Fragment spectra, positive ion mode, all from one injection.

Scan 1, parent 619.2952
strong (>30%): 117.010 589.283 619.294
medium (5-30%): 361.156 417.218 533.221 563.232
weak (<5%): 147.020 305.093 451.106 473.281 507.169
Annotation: Losses from the precursor: CH2O to 589.283, C4H8 to 563.232. Candidate ion formulas, none certain: C33H49O7P2+ (100% of fragment height). RT 30.7 min.

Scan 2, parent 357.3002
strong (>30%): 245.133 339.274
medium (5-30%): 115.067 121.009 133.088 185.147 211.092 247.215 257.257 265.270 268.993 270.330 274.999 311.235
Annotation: Best ion formula, uncertain: C21H41O4+. This scan alone may not settle the call. RT 30.5 min.

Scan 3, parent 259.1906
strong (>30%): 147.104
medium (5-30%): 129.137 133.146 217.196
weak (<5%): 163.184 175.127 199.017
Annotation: Best ion formula, uncertain: C14H27O4+. Another ion of the same compound would help confirm this. Much of the strong signal is not assigned to this ion. RT 30.7 min.

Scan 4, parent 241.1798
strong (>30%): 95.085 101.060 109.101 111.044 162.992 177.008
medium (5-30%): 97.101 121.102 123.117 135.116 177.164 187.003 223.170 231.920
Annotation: Best ion formula, uncertain: C14H25O3+. This scan alone may not settle the call. Confidence 0.75. RT 30.9 min.
Annotated peaks: m/z 223.170 C14H23O2+; m/z 177.164 C13H21+; m/z 135.116 C10H15+; m/z 123.117 C9H15+; m/z 121.102 C9H13+; m/z 111.044 C6H7O2+; m/z 109.101 C8H13+; m/z 101.060 C5H9O2+; m/z 97.101 C7H13+; m/z 95.085 C7H11+

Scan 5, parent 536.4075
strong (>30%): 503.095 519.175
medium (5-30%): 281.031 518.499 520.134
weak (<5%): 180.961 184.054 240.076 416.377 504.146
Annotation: Ion formula C28H59NO6P+; adduct and structure open. This scan alone may not settle the call. Much of the strong signal is not assigned to this ion. RT 30.9 min.

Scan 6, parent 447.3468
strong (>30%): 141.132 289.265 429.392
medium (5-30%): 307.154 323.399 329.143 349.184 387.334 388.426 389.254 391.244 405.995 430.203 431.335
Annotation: Best ion formula, uncertain: C28H47O4+. This scan alone may not settle the call. Much of the strong signal is not assigned to this ion. RT 30.4 min.

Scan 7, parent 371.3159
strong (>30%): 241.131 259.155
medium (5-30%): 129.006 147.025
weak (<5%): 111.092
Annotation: Ion formula C22H43O4+; adduct and structure open. This scan alone may not settle the call. Much of the strong signal is not assigned to this ion. RT 30.6 min.

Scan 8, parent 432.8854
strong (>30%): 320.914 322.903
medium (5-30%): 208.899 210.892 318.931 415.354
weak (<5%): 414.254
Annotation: Likely inorganic or metal-containing ion. Confidence 0.80. RT 30.4 min.

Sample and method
Organism: Homo sapiens
MS platform: LTQ Orbitrap Velos
Strain: Calu-3
Treatment: pandemic H1N1 influenza virus (Cal04)
Time: 36 h
Method: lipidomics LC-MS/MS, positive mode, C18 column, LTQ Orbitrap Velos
Material: cultured lung cells, lipid extract
Extract: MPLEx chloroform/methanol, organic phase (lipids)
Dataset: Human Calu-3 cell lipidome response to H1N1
